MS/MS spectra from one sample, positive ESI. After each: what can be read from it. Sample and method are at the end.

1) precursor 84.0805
84.081 100 precursor; 56.050 64 C3H6N+ (C2H4 lost); 71.829 6; 50.666 5
Annotation: Likely formula C5H9N ([M+H]+, ion C5H10N+). This scan alone may not settle the call. Estimated probability 0.71. The spectrum may be mixed. Retention 19.3 min. Collision energy 53.
Possible structures for C5H9N [M+H]+ (probability): Pentanenitrile, CCCCC#N (29%) | 2-Methylbutyronitrile, CCC(C)C#N (8%) | none of these (63%)

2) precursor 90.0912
72.081 100 C4H10N+ (H2O lost); 90.092 51 precursor; 70.065 13; 56.050 3; 57.058 3
Annotation: [M+H]+ of C4H11NO; best candidate, uncertain: Dimethylethanolamine, CN(C)CCO. Class: Organonitrogen compounds. Estimated probability 0.58. The spectrum may be mixed. Retention 19.3 min. Collision energy 53.
Possible structures for C4H11NO [M+H]+ (probability): Dimethylethanolamine, CN(C)CCO (58%) | none of these (42%)

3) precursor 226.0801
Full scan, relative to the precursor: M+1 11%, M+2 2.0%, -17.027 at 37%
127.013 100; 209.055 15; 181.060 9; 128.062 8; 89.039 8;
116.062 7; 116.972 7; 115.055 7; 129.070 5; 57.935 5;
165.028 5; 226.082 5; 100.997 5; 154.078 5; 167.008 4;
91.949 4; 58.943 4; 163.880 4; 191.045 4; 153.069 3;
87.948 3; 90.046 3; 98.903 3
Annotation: The ion is C12H15ClNO+. The selected precursor is its M+2 isotope peak. Retention 19.3 min. Collision energy 53.

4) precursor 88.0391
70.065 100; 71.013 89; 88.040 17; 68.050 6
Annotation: The ion is C3H6NO2+. The spectrum may be mixed. Retention 19.3 min. Collision energy 53.

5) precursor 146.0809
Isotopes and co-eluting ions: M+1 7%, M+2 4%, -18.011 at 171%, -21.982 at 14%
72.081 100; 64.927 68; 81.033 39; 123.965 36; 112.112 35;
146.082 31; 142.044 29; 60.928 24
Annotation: Likely formula C6H11NO3 ([M+H]+, ion C6H12NO3+). Much of the strong signal is not assigned to this ion. Retention 19.3 min. Collision energy 53.

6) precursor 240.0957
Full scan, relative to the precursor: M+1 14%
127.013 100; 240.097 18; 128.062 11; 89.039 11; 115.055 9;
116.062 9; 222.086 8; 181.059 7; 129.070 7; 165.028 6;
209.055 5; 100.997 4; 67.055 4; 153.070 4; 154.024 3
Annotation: The ion is C13H17ClNO+. The selected precursor is its M+2 isotope peak. Retention 19.4 min. Collision energy 53.

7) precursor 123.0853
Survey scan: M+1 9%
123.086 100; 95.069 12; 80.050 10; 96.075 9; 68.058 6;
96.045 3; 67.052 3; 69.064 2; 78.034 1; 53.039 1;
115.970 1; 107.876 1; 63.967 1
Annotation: Precursor loses HCN to 96.075. No confident formula. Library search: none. Retention 19.4 min. Collision energy 53.

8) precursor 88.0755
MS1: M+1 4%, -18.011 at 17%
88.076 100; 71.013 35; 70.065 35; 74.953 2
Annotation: Likely formula C4H9NO ([M+H]+, ion C4H10NO+). Retention 19.4 min. Collision energy 53.

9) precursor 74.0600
74.060 100 precursor; 56.050 92 C3H6N+ (H2O lost); 57.070 80; 57.034 60 C3H5O+ (NH3 lost); 59.073 8;
56.650 7; 50.722 7; 54.563 7
Annotation: Likely formula C3H7NO ([M+H]+, ion C3H8NO+). Estimated probability 0.89. The spectrum may be mixed. Retention 19.4 min. Collision energy 53.
Possible structures for C3H7NO [M+H]+ (probability): Aminoacetone, CC(=O)CN (51%) | none of these (49%)

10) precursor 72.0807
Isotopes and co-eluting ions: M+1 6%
72.081 100 precursor; 55.055 35 C4H7+ (NH3 lost); 57.058 19; 56.050 7 C3H6N+ (CH4 lost); 70.065 4;
55.495 3; 57.309 3; 65.577 3; 50.256 2; 62.849 2;
69.380 2
Annotation: The ion is C4H10N+. Estimated probability 1.00. Retention 19.4 min. Collision energy 53.

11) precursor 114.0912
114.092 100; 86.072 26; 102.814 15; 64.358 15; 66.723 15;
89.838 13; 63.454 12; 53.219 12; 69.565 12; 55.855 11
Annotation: The ion is C6H12NO+. This scan alone may not settle the call. The spectrum may be mixed. Retention 19.4 min. Collision energy 53.

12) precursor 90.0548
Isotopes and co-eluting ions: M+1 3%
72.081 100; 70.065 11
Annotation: The ion is C3H8NO2+. Much of the strong signal is not assigned to this ion. Retention 19.4 min. Collision energy 53.

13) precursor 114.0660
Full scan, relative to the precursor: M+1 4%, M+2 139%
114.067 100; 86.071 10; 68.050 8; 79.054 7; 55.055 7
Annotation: Likely formula C4H7N3O ([M+H]+, ion C4H8N3O+). Retention 19.4 min. Collision energy 53.

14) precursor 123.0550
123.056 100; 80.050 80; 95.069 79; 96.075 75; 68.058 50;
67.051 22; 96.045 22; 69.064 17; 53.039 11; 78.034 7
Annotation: [M+H]+ of C6H6N2O: Nicotinamide, NC(=O)c1cccnc1. The spectrum may be mixed. Retention 19.4 min. Collision energy 53.

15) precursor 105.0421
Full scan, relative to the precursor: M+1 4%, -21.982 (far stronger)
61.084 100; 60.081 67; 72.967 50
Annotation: The ion is C4H6N2Na+. This ion alone may not settle the call. Retention 19.4 min. Collision energy 53.

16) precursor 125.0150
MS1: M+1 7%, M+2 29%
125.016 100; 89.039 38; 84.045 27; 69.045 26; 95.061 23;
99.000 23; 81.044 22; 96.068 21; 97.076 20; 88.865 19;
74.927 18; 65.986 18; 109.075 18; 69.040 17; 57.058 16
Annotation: The ion is C7H6Cl+. This scan alone may not settle the call. Retention 19.4 min. Collision energy 53.

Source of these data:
Sample origin: Rattus norvegicus
MS platform: Thermo Q Exactive Orbitrap
Sample: material: serum; time: 3 weeks treatment; health: control (group housed); treatment: vehicle (saline); chromatography: HILIC; SeQuant ZIC-HILIC (150 x 2.1mm,5um); group: Control
Project: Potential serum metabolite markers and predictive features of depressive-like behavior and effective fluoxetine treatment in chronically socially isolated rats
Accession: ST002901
